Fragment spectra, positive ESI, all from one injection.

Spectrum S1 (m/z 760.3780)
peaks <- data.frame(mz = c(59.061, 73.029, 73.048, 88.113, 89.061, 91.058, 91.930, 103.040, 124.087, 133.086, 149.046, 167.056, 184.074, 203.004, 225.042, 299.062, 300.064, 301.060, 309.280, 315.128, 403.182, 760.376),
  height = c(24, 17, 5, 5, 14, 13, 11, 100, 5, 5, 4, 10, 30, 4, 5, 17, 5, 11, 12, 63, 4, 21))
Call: Small ions: 103.040 C4H7O3+, 89.061 C4H9O2+, 73.029 C3H5O2+, 59.061 C2H7N2+. No confident formula. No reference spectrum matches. It comes off at 251 s.

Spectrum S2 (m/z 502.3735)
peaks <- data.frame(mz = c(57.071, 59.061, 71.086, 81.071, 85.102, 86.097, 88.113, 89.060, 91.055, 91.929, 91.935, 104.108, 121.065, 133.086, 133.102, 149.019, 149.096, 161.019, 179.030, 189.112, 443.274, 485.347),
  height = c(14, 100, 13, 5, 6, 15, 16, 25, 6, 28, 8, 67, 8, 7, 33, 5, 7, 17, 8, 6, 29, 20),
  ion = c("C4H9+", NA, "C5H11+", "C6H9+", "C6H13+", NA, NA, NA, "C7H7+", NA, NA, NA, "C8H9O+", NA, "C10H13+", NA, "C10H13O+", NA, NA, "C9H17O4+", NA, "C27H49O7+ (loss of NH3)"))
Call: Tentative composition C27H52NO7+. Estimated probability 0.75. It comes off at 230 s.

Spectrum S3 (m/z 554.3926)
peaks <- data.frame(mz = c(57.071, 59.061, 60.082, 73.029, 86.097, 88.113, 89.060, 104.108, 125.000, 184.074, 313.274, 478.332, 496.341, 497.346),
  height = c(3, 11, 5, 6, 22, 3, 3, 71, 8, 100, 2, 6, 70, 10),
  ion = c(NA, "C2H7N2+", "C3H10N+", "C3H5O2+", "C5H12N+", NA, NA, "C5H14NO+", "C2H6O4P+", NA, NA, "C24H49NO6P+ (loss of C2H8N2O)", "C24H51NO7P+ (loss of C2H6N2)", NA))
Call: C26H57N3O7P+; most likely C26H53N2O7P as [M+NH4]+. No structure assigned. Estimated probability 0.72. It comes off at 245 s.

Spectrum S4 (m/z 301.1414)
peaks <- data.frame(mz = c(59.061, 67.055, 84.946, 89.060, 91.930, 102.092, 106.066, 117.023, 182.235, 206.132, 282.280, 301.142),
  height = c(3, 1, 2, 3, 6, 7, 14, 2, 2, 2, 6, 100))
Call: Small ions: 106.066 C7H8N+, 89.060 C4H9O2+, 67.055 C5H7+, 59.061 C2H7N2+. No confident formula. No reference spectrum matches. It comes off at 224 s.

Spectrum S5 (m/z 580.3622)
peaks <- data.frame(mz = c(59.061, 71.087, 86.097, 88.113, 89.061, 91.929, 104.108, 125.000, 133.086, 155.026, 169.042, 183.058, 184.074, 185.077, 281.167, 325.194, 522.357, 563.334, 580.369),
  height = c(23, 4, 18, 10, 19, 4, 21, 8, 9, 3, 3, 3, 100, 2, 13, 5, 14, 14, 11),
  ion = c(NA, "C5H11+", "C5H12N+", "C5H14N+", "C4H9O2+", NA, "C5H14NO+", "C2H6O4P+", "C6H13O3+", NA, NA, NA, NA, NA, NA, NA, "C26H53NO7P+ (loss of C2H2O2)", "C28H52O9P+ (loss of NH3)", "C28H55NO9P+ precursor"))
Call: C28H55NO9P+; most likely C28H54NO9P as [M+H]+. No structure assigned. Class: Glycerophospholipids. Estimated probability 0.70. It comes off at 226 s.

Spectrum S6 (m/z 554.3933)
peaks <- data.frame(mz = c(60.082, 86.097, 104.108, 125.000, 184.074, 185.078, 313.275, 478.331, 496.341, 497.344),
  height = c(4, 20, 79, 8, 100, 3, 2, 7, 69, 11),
  ion = c("C3H10N+", "C5H12N+", "C5H14NO+", "C2H6O4P+", NA, NA, NA, "C24H49NO6P+ (loss of C2H8N2O)", "C24H51NO7P+ (loss of C2H6N2)", NA))
Call: C26H57N3O7P+; most likely C26H53N2O7P as [M+NH4]+. No structure assigned. Estimated probability 0.72. It comes off at 236 s.

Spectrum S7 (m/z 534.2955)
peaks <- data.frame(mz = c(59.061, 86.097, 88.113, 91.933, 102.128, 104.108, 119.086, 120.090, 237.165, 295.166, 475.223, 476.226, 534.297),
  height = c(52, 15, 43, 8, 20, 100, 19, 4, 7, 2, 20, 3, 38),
  ion = c(NA, "C5H12N+", "C5H14N+", NA, "C6H16N+", "C5H14NO+", "C9H11+", NA, "C18H21+", NA, "C21H41KO7P+ (loss of C3H9N)", NA, "C24H50KNO7P+ precursor"))
Call: A weak lead: LPC 16:0, C24H50NO7P, [M+K]+. Estimated probability 0.62. It comes off at 239 s.

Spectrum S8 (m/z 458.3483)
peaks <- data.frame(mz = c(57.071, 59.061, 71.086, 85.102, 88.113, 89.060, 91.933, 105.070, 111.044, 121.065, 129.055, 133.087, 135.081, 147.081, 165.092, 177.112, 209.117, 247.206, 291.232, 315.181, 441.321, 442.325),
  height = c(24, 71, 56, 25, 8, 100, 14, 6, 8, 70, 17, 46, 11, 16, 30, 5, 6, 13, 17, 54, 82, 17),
  ion = c("C4H9+", NA, "C5H11+", "C6H13+", NA, NA, NA, "C8H9+", "C6H7O2+", "C8H9O+", "C6H9O3+", NA, "C9H11O+", "C10H11O+", "C10H13O2+", NA, "C12H17O3+", "C17H27O+", NA, "C16H27O6+ (loss of C9H21N)", "C25H45O6+ (loss of NH3)", NA))
Call: [M+NH4]+ of C25H44O6; a weak lead is CCCCCCC(C)(C)c1ccc(OCCOCCOCCOCCOCCO)cc1 or something close to it. Estimated probability 0.51. It comes off at 224 s.
Structure candidates for C25H44O6 [M+NH4]+, most likely first: CCCCCCC(C)(C)c1ccc(OCCOCCOCCOCCOCCO)cc1, p=0.19 | CCCCCCCCCc1ccc(OCCOCCOCCOCCOCCO)cc1, p=0.16 | none of these, p=0.65

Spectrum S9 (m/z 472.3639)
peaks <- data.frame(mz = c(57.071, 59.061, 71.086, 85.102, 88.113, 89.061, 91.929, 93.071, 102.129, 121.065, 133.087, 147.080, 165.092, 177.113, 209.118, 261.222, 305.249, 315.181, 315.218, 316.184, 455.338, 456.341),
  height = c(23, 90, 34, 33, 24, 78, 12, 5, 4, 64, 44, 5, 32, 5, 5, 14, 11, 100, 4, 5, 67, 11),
  ion = c("C4H9+", NA, "C5H11+", "C6H13+", NA, NA, NA, "C7H9+", NA, "C8H9O+", NA, "C10H11O+", "C10H13O2+", NA, "C12H17O3+", NA, NA, "C16H27O6+ (loss of C10H23N)", NA, NA, "C26H47O6+ (loss of NH3)", NA))
Call: Tentative composition C26H50NO6+. Estimated probability 0.74. It comes off at 241 s.

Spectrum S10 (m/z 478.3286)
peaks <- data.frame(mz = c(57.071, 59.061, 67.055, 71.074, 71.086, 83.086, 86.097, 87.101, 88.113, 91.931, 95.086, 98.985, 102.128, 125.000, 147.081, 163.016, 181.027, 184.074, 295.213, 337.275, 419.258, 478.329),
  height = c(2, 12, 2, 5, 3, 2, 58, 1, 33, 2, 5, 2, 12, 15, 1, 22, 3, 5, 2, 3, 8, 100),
  ion = c(NA, NA, NA, NA, "C5H11+", NA, "C5H12N+", NA, "C5H14N+", NA, "C7H11+", NA, "C6H16N+", "C2H6O4P+", NA, "C5H8O4P+", "C5H10O5P+", NA, NA, "C21H37O3+ (loss of C3H12NO3P)", "C21H40O6P+ (loss of C3H9N)", "C24H49NO6P+ precursor"))
Call: Likely the lipid LPC 16:0 (C24H50NO7P, [M+H-H2O]+). Estimated probability 0.77. It comes off at 230 s.

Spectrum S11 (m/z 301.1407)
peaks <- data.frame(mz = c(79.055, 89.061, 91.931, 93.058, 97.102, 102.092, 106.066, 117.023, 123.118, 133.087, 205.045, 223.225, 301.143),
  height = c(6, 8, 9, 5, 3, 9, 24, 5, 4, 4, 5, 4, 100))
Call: Small ions: 123.118 C9H15+, 106.066 C7H8N+, 97.102 C7H13+, 89.061 C4H9O2+, 79.055 C6H7+. No confident formula. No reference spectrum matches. It comes off at 234 s.

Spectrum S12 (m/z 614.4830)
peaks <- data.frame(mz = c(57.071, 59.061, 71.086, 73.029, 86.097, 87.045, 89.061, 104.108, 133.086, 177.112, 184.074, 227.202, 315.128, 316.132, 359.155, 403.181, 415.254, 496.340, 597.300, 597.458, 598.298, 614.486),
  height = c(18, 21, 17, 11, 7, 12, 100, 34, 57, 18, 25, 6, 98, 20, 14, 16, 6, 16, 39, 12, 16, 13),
  ion = c("C4H9+", NA, "C5H11+", "C3H5O2+", NA, "C4H7O2+", "C4H9O2+", NA, "C6H13O3+", "C8H17O4+", NA, "C14H27O2+", "C11H23O10+", NA, NA, NA, "C18H39O10+ (loss of C13H29N)", NA, NA, "C31H65O10+ (loss of NH3)", NA, "C31H68NO10+ precursor"))
Call: Tentative composition C31H68NO10+. Class: Organooxygen compounds. Estimated probability 0.89. It comes off at 234 s.

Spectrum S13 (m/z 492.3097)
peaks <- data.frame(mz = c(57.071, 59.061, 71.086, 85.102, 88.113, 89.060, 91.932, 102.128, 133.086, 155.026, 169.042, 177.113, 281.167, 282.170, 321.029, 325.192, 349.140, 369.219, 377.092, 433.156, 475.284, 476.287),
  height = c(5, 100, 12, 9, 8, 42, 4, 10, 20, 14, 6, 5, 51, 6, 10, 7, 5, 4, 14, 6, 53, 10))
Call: Tentative composition C25H47ClNO6+. Some main peaks are unassigned, so the spectrum may be mixed. It comes off at 228 s.

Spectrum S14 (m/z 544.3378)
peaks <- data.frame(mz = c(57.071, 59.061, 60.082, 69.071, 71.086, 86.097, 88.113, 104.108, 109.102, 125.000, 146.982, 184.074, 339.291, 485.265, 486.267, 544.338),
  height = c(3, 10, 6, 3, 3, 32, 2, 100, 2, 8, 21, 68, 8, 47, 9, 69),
  ion = c(NA, NA, "C3H10N+", NA, NA, "C5H12N+", NA, "C5H14NO+", NA, NA, "C2H5NaO4P+", NA, NA, "C23H43NaO7P+ (loss of C3H9N)", NA, "C26H52NNaO7P+ precursor"))
Call: Tentative composition C26H52NNaO7P+. Class: Glycerophospholipids. Estimated probability 0.81. It comes off at 251 s.

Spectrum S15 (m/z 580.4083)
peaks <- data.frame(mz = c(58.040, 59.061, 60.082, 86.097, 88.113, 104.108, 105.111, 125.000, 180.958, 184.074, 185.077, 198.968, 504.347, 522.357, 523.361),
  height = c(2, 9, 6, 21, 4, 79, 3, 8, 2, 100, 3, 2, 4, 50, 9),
  ion = c(NA, "C2H7N2+", "C3H10N+", "C5H12N+", NA, "C5H14NO+", NA, "C2H6O4P+", NA, NA, NA, NA, NA, "C26H53NO7P+ (loss of C2H6N2)", NA))
Call: Tentative composition C28H59N3O7P+. Class: Glycerophospholipids. Estimated probability 0.74. It comes off at 238 s.

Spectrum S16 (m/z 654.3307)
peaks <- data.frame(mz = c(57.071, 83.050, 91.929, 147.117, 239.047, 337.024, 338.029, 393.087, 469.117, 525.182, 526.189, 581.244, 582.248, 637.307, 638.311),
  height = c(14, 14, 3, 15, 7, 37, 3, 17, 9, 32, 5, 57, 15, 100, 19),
  ion = c("C4H9+", "C5H7O+", NA, "C11H15+", NA, NA, NA, "C15H23O8P2+", "C21H27O8P2+ (loss of C12H27N)", "C25H35O8P2+ (loss of C8H19N)", NA, "C29H43O8P2+ (loss of C4H11N)", NA, "C33H51O8P2+ (loss of NH3)", NA))
Call: Tentatively CC(C)(C)c1ccc(OP2(=O)OCC3(CO2)COP(=O)(Oc2ccc(C(C)(C)C)cc2C(C)(C)C)OC3)c(C(C)(C)C)c1 (C33H50O8P2, [M+NH4]+). Class: Organic phosphoric acids and derivatives. Estimated probability 0.65. It comes off at 252 s.
Structure candidates for C33H50O8P2 [M+NH4]+, most likely first: CC(C)(C)c1ccc(OP2(=O)OCC3(CO2)COP(=O)(Oc2ccc(C(C)(C)C)cc2C(C)(C)C)OC3)c(C(C)(C)C)c1, p=0.65 | none of these, p=0.35

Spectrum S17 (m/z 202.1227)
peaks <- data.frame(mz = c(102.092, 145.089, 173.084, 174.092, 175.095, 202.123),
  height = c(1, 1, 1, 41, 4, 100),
  ion = c(NA, NA, NA, "C11H12NO+ (loss of C2H4)", NA, "C13H16NO+ precursor"))
Call: Tentatively 6-ethoxy-2,4-dimethylquinoline, CCOc1ccc2nc(C)cc(C)c2c1 (C13H15NO, [M+H]+). Estimated probability 0.67. It comes off at 242 s.
Structure candidates for C13H15NO [M+H]+, most likely first: 6-ethoxy-2,4-dimethylquinoline, CCOc1ccc2nc(C)cc(C)c2c1, p=0.67 | none of these, p=0.33

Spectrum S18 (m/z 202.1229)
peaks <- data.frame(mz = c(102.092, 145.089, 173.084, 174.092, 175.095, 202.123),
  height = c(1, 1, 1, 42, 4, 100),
  ion = c(NA, NA, NA, "C11H12NO+ (loss of C2H4)", NA, "C13H16NO+ precursor"))
Call: Tentatively 6-ethoxy-2,4-dimethylquinoline, CCOc1ccc2nc(C)cc(C)c2c1 (C13H15NO, [M+H]+). Class: Quinolines and derivatives. Estimated probability 0.67. It comes off at 225 s.
Structure candidates for C13H15NO [M+H]+, most likely first: 6-ethoxy-2,4-dimethylquinoline, CCOc1ccc2nc(C)cc(C)c2c1, p=0.67 | none of these, p=0.33

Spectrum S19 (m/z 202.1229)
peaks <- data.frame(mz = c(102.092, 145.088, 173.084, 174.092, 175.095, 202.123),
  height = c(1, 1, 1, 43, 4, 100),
  ion = c(NA, NA, NA, "C11H12NO+ (loss of C2H4)", NA, "C13H16NO+ precursor"))
Call: Tentatively 6-ethoxy-2,4-dimethylquinoline, CCOc1ccc2nc(C)cc(C)c2c1 (C13H15NO, [M+H]+). Class: Quinolines and derivatives. Estimated probability 0.67. It comes off at 233 s.
Structure candidates for C13H15NO [M+H]+, most likely first: 6-ethoxy-2,4-dimethylquinoline, CCOc1ccc2nc(C)cc(C)c2c1, p=0.67 | none of these, p=0.33

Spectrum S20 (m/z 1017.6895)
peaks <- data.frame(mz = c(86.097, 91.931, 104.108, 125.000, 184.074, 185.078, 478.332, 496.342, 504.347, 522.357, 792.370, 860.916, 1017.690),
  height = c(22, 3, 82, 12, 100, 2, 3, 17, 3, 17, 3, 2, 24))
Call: Small ions: 104.108 C5H14NO+, 86.097 C5H12N+. No confident formula. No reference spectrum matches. It comes off at 242 s.

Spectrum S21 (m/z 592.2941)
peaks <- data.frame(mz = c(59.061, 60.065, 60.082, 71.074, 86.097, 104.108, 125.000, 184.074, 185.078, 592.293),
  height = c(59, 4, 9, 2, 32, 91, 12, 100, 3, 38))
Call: Small ions: 104.108 C5H14NO+, 86.097 C5H12N+, 60.082 C3H10N+, 59.061 C2H7N2+. No confident formula. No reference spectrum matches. It comes off at 234 s.

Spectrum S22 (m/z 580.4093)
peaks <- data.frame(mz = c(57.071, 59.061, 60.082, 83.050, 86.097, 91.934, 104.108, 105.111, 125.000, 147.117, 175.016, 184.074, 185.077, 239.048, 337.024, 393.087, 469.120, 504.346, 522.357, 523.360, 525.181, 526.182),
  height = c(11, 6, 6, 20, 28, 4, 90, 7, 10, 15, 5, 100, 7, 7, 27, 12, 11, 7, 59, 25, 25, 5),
  ion = c("C4H9+", "C2H7N2+", "C3H10N+", "C5H7O+", "C5H12N+", NA, "C5H14NO+", NA, "C2H6O4P+", "C11H15+", NA, NA, NA, NA, NA, NA, NA, "C26H51NO6P+ (loss of C2H8N2O)", "C26H53NO7P+ (loss of C2H6N2)", NA, NA, NA))
Call: Tentative composition C28H59N3O7P+. Estimated probability 0.74. It comes off at 247 s.

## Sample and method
Organism: Homo sapiens
Acquired on: Q-Exactive
Preparation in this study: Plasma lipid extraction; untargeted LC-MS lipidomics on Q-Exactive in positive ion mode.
Clinical group: early-stage lung cancer
Method: positive mode LC-MS, Q-Exactive
Material: plasma
Data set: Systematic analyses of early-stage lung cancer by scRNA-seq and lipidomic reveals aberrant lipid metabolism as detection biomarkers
